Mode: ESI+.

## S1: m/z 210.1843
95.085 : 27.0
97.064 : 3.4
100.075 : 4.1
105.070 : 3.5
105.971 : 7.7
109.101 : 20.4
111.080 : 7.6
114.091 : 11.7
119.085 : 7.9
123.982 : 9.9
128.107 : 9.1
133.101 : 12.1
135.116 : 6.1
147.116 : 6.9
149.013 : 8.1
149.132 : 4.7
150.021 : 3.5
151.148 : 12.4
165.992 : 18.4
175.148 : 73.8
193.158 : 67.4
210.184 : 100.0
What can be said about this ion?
A weak lead: FA 13:2 amide, C13H23NO, [M+H]+. Estimated probability 0.67. Eluted at 22.1 min.
Peak formulas, by exact mass: 95.085: C7H11+ | 97.064: C6H9O+ | 100.075: C5H10NO+ | 105.070: C8H9+ | 109.101: C8H13+ | 111.080: C7H11O+ | 114.091: C6H12NO+ | 128.107: C7H14NO+ | 133.101: C10H13+ | 135.116: C10H15+ | 147.116: C11H15+ | 149.132: C11H17+ | 151.148: C11H19+ | 175.148: C13H19+ | 193.158: C13H21O+ | 210.184: C13H24NO+ precursor

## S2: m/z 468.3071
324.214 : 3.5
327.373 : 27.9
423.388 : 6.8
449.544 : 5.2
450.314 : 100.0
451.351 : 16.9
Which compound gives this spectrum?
Best ion formula, uncertain: C22H47NO7P+. Some main peaks are unassigned, so the spectrum may be mixed. Eluted at 21.8 min.

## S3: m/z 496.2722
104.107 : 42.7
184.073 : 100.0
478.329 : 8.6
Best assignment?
Small ions: 104.107 C5H14NO+. Commonly read as 104.107 (choline), though other structures fit. Ranked ion formulas (unconfirmed): C26H42NO6S+ (63% of fragment height). Eluted at 21.3 min.

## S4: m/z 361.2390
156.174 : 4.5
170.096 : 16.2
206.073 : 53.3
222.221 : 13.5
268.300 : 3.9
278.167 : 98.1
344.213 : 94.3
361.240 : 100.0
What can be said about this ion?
Mass differences fit NH3 to 344.213. Ranked ion formulas (unconfirmed): C22H34ClN2+ (96% of fragment height). The first would be C22H33ClN2 as [M+H]+. If C22H34ClN2+: fragments: 344.213 C22H31ClN+, 278.167 C17H25ClN+, 222.221 C15H28N+, 206.073 C12H13ClN+, 170.096 C12H12N+, 156.174 C10H22N+. Eluted at 22.1 min.

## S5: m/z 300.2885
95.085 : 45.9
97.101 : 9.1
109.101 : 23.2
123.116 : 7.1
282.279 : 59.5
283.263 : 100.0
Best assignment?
[M+H]+ of C18H37NO2; probably Palmitoylethanolamide, CCCCCCCCCCCCCCCC(=O)NCCO or a near isomer. Likely class: Organonitrogen compounds. Estimated probability 0.74. Eluted at 22.6 min.
Peak formulas, by exact mass: 95.085: C7H11+ | 97.101: C7H13+ | 109.101: C8H13+ | 123.116: C9H15+ | 282.279: C18H36NO+ | 283.263: C18H35O2+
Structure candidates for C18H37NO2 [M+H]+, most likely first: Palmitoylethanolamide, CCCCCCCCCCCCCCCC(=O)NCCO: 74% | 2-aminoethyl hexadecanoate, CCCCCCCCCCCCCCCC(=O)OCCN: 4% | other: 22%

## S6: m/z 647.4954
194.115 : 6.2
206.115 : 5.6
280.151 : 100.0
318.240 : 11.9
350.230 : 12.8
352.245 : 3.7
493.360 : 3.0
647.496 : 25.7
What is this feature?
Ion C36H68N2NaO6+, likely [M+Na]+ of C36H68N2O6; structure open. Another ion of the same compound would help confirm this. Estimated probability 0.80. Eluted at 20.6 min.
Peak formulas, by exact mass: 194.115: C9H17NNaO2+ | 206.115: C10H17NNaO2+ | 280.151: C13H23NNaO4+ | 318.240: C18H33NNaO2+ | 350.230: C18H33NNaO4+ | 647.496: C36H68N2NaO6+ precursor

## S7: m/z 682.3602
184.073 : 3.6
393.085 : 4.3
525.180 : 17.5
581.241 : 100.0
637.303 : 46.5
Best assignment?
Mass differences fit C2H7N to 637.303. Ranked ion formulas (unconfirmed): C31H56NO15+ (100% of fragment height). Eluted at 23.3 min.

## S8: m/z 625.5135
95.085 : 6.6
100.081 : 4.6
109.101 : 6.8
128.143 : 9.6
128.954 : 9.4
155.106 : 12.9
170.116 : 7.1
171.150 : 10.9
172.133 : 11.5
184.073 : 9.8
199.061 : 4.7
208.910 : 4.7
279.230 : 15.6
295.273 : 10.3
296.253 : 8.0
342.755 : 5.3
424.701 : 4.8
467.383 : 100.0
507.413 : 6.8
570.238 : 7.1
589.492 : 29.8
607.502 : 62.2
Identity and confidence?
Ion C36H69N2O6+, likely [M+H]+ of C36H68N2O6; structure open. Estimated probability 0.84. Eluted at 20.6 min.
Peak formulas, by exact mass: 95.085: C7H11+ | 109.101: C8H13+ | 128.143: C8H18N+ | 155.106: C9H15O2+ | 171.150: C9H19N2O+ | 172.133: C9H18NO2+ | 199.061: C9H11O5+ | 279.230: C18H31O2+ | 295.273: C18H35N2O+ | 467.383: C27H51N2O4+ | 507.413: C30H55N2O4+ | 589.492: C36H65N2O4+ | 607.502: C36H67N2O5+

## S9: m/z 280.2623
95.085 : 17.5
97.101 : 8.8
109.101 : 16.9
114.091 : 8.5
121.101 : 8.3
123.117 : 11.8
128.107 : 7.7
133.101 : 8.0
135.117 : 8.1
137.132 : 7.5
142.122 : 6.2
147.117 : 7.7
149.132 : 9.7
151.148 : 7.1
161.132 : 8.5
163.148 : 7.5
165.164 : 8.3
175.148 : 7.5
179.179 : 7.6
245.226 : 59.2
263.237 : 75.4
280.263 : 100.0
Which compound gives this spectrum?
Likely the lipid FA 18:2 amide (C18H33NO, [M+H]+). Estimated probability 0.78. Eluted at 22.6 min.
Peak formulas, by exact mass: 95.085: C7H11+ | 97.101: C7H13+ | 109.101: C8H13+ | 114.091: C6H12NO+ | 121.101: C9H13+ | 123.117: C9H15+ | 128.107: C7H14NO+ | 133.101: C10H13+ | 135.117: C10H15+ | 137.132: C10H17+ | 142.122: C8H16NO+ | 147.117: C11H15+ | 149.132: C11H17+ | 151.148: C11H19+ | 163.148: C12H19+ | 165.164: C12H21+ | 179.179: C13H23+ | 245.226: C18H29+ | 263.237: C18H31O+ | 280.263: C18H34NO+ precursor

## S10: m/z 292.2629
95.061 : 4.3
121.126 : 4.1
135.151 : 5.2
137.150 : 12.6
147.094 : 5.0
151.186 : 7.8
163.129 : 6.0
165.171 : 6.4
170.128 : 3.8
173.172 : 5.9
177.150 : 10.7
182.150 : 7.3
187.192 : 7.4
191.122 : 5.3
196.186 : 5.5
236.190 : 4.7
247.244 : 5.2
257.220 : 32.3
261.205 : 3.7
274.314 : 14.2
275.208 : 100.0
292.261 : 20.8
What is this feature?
Best ion formula, uncertain: C19H34NO+. Some main peaks are unassigned, so the spectrum may be mixed. Eluted at 20.7 min.

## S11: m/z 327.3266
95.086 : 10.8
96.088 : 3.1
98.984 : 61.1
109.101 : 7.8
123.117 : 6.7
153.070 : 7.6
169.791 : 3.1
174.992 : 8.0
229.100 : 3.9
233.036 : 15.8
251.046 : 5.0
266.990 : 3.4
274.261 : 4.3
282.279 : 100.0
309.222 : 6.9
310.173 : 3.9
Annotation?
Small ions: 123.117 C9H15+, 109.101 C8H13+, 95.086 C7H11+. Eluted at 21.9 min.

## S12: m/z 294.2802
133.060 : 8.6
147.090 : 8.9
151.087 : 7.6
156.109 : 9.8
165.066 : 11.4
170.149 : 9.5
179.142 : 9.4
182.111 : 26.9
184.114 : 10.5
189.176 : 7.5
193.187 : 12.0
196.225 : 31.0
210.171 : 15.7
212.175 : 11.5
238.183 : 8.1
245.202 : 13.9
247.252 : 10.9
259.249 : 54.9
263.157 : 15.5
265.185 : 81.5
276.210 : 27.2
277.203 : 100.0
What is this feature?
No confident match or formula. Eluted at 23.8 min.

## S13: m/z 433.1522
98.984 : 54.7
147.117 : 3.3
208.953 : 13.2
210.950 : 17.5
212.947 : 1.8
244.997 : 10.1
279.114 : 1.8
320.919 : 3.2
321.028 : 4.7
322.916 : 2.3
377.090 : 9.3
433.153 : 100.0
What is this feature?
Mass differences fit C4H8 to 377.090. Small ions: 147.117 C11H15+. Eluted at 22.2 min.

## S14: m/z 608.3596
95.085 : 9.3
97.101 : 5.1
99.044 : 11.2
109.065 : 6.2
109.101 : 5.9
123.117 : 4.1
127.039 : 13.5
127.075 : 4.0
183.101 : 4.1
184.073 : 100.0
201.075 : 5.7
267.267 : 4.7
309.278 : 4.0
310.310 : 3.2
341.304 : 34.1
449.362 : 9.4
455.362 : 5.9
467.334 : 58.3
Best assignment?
Ranked ion formulas (unconfirmed): C33H54NO7S+ (97% of fragment height). The first would be C33H53NO7S as [M+H]+. If C33H54NO7S+: assigned ions: 449.362 C28H49O4+, 341.304 C21H41O3+, 309.278 C20H37O2+, 267.267 C18H35O+, 201.075 C9H13O5+, 183.101 C10H15O3+, 127.039 C6H7O3+, 123.117 C9H15+, 109.101 C8H13+, 109.065 C7H9O+, 99.044 C5H7O2+, 97.101 C7H13+, 95.085 C7H11+. Eluted at 24.7 min.

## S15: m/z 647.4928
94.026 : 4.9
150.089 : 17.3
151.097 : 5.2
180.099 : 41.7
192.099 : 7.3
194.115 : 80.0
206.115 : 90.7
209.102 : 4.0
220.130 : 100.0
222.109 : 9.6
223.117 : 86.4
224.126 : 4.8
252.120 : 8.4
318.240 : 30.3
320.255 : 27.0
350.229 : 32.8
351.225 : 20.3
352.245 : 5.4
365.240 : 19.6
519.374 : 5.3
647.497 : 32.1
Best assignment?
Best ion formula, uncertain: C36H68N2NaO6+. Estimated probability 0.50. Eluted at 23.6 min.
Peak formulas, by exact mass: 94.026: C3H5NNaO+ | 150.089: C7H13NNaO+ | 151.097: C6H15O4+ | 180.099: C8H15NNaO2+ | 192.099: C9H15NNaO2+ | 194.115: C9H17NNaO2+ | 206.115: C10H17NNaO2+ | 220.130: C11H19NNaO2+ | 222.109: C10H17NNaO3+ | 223.117: C9H19O6+ | 224.126: C10H19NNaO3+ | 252.120: C11H19NNaO4+ | 318.240: C18H33NNaO2+ | 320.255: C18H35NNaO2+ | 350.229: C18H33NNaO4+ | 351.225: C17H32N2NaO4+ | 352.245: C18H35NNaO4+ | 365.240: C18H34N2NaO4+ | 519.374: C28H52N2NaO5+ | 647.497: C36H68N2NaO6+ precursor

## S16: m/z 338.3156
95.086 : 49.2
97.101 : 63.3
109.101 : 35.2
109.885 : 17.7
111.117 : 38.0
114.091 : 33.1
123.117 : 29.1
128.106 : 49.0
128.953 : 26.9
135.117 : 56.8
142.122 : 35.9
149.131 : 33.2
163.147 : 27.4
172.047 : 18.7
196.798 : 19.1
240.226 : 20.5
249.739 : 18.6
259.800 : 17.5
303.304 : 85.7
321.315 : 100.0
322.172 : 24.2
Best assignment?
Small ions: 163.147 C12H19+, 149.131 C11H17+, 142.122 C8H16NO+, 135.117 C10H15+, 123.117 C9H15+, 114.091 C6H12NO+, 111.117 C8H15+, 109.101 C8H13+, 97.101 C7H13+, 95.086 C7H11+. Eluted at 23.0 min.

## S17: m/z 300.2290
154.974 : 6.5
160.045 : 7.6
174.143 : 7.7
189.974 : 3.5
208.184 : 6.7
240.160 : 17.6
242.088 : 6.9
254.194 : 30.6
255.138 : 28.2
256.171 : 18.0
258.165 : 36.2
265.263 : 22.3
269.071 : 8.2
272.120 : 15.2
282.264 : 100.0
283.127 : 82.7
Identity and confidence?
The ion is C18H31NNaO+. Another ion of the same compound would help confirm this. Eluted at 20.7 min.

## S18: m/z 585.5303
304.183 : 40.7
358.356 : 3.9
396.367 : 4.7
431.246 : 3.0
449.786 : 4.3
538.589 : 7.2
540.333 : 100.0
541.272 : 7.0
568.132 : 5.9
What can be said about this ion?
The ion is C36H70N2NaO2+. Another ion of the same compound would help confirm this. Eluted at 24.2 min.

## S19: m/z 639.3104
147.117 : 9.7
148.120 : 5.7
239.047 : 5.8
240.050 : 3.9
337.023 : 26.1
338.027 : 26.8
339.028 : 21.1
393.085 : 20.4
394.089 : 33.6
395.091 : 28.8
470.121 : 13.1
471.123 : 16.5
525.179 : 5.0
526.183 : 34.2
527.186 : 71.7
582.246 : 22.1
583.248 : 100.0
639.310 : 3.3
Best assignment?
Mass differences fit C4H8 to 583.248. Small ions: 147.117 C11H15+. Eluted at 22.3 min.

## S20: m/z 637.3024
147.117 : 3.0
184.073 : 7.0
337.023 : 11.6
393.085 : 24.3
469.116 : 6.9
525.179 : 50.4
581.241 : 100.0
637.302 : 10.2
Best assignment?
Mass differences fit C4H8 to 581.241. Ranked ion formulas (unconfirmed): C27H50NaO15+ (100% of fragment height). The first would be C27H50O15 as [M+Na]+. If C27H50NaO15+: fragments: 581.241 C23H42NaO15+, 525.179 C19H34NaO15+, 469.116 C15H26NaO15+, 393.085 C11H21O15+, 337.023 C7H13O15+. Eluted at 23.3 min.

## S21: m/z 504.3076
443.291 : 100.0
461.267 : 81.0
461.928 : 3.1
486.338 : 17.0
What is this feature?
Ranked ion formulas (unconfirmed): C25H47NO7P+ (72% of fragment height). Eluted at 23.8 min.

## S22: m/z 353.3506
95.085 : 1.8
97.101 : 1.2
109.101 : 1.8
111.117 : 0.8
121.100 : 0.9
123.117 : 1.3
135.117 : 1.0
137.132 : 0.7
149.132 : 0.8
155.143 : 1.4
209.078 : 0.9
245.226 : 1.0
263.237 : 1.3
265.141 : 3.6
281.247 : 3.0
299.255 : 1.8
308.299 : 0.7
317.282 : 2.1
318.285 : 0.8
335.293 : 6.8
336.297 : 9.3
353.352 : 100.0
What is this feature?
Small ions: 149.132 C11H17+, 137.132 C10H17+, 135.117 C10H15+, 123.117 C9H15+, 121.100 C9H13+, 111.117 C8H15+, 109.101 C8H13+, 97.101 C7H13+, 95.085 C7H11+. Eluted at 21.2 min.

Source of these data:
Sample origin: Mus musculus
MS platform: LTQ Orbitrap Velos
Time: 4 days
Method: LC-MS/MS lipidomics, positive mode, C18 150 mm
Strain: C57BL/6J
Material: brain cortex
Treatment: mock (PBS)
Extract: MPLEx chloroform/methanol, lipid phase
Project: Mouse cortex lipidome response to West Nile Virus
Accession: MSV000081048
